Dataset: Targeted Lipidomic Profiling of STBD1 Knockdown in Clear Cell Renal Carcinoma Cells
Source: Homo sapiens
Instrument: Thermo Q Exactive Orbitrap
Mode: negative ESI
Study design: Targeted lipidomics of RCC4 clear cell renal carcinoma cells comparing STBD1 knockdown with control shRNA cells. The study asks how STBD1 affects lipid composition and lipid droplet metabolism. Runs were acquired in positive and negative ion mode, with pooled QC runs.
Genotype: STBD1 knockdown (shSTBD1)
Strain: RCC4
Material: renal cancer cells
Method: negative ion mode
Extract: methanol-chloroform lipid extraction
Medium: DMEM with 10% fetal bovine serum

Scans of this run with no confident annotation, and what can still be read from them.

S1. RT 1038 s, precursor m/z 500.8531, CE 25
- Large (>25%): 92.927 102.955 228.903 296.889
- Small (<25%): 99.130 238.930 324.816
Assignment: Likely inorganic or metal-containing ion.

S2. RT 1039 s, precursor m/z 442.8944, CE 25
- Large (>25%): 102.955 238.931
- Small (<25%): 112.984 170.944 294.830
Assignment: Likely inorganic or metal-containing ion.

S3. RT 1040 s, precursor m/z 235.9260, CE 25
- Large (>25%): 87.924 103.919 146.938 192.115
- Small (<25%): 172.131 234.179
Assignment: Likely inorganic or metal-containing ion. The spectrum may be mixed.

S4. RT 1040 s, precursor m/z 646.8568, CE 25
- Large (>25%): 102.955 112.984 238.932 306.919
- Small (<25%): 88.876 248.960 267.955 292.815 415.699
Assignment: Likely inorganic or metal-containing ion.

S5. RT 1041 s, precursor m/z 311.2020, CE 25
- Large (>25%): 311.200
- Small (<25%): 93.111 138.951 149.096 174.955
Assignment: Tentative composition C21H27O2-. A better scan would help confirm this.

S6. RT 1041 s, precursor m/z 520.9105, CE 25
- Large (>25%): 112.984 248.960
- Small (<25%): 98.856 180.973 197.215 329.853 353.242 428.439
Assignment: Likely inorganic or metal-containing ion.

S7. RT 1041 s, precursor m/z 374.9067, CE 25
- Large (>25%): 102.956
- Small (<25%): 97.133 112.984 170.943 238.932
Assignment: Reads as salt cluster ion (C5H5O10ClNa5-).

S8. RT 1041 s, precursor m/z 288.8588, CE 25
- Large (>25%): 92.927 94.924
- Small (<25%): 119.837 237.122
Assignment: Likely inorganic or metal-containing ion.

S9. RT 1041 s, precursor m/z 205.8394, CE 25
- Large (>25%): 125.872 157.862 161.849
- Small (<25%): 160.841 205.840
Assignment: Likely inorganic or metal-containing ion.

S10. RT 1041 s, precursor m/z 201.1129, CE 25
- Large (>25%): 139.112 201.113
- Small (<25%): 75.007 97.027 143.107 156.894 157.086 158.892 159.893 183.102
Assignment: Tentative composition C10H17O4-. The call may need more than this one scan.

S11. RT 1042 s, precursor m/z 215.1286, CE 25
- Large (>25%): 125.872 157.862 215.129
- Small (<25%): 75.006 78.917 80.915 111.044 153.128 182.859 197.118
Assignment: Tentative composition C11H19O4-. The call may need more than this one scan. The spectrum may be mixed.

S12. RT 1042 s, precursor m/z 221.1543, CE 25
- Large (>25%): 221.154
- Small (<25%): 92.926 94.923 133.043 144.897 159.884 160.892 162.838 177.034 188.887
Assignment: Composition C14H21O2-; not identified further. Possibly formed in the source. The spectrum may be mixed.

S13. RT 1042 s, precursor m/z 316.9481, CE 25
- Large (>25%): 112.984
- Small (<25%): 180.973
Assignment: Likely inorganic or metal-containing ion.

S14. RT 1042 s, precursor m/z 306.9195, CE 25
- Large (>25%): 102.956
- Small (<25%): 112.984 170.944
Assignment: Likely inorganic or metal-containing ion.

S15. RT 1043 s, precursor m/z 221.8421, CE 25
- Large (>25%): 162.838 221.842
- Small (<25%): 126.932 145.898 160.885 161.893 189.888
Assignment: Likely inorganic or metal-containing ion.

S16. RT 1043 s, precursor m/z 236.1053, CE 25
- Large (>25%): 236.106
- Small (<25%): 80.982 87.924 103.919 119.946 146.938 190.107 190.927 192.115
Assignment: Likely inorganic or metal-containing ion. The spectrum may be mixed.

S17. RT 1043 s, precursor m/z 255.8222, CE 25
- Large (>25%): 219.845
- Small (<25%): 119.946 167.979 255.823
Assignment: Likely inorganic or metal-containing ion. A better scan would help confirm this.

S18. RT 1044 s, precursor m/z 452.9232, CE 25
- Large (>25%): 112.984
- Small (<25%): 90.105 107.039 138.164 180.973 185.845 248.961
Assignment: Likely inorganic or metal-containing ion.

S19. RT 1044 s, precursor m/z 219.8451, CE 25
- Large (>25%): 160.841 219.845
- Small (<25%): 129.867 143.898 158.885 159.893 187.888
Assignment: Likely inorganic or metal-containing ion.

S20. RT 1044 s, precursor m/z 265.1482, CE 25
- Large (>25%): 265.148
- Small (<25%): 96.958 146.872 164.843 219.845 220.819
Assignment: Likely inorganic or metal-containing ion. A better scan would help confirm this.

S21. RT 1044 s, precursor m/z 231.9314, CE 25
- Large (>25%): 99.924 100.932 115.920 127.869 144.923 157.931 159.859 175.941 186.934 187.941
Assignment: Likely inorganic or metal-containing ion.

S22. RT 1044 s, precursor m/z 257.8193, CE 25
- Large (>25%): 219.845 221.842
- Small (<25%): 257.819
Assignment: Likely inorganic or metal-containing ion.

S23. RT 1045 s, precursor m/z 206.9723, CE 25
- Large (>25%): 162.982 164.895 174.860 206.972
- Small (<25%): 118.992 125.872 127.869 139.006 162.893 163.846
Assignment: Likely inorganic or metal-containing ion.

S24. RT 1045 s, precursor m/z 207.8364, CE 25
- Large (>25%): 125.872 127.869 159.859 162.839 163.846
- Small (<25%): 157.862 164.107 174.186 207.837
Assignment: Likely inorganic or metal-containing ion.

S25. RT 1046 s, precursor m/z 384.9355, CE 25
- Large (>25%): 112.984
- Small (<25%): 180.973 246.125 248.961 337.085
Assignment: Reads as salt cluster ion (C6O6F9Na2-).

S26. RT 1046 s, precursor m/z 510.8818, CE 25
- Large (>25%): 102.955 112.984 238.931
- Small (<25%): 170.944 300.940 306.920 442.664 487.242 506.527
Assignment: Likely inorganic or metal-containing ion.

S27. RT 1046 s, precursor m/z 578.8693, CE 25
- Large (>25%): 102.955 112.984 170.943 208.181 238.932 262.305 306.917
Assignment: Likely inorganic or metal-containing ion.

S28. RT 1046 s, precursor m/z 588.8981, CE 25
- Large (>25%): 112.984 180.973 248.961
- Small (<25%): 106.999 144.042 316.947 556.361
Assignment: Likely inorganic or metal-containing ion.

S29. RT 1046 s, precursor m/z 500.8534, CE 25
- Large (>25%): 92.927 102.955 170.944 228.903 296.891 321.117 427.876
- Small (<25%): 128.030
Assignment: Likely inorganic or metal-containing ion.

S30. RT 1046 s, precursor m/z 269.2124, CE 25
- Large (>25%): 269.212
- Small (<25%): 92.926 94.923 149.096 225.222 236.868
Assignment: Tentative composition C16H29O3-. Possibly formed in the source. The spectrum may be mixed.
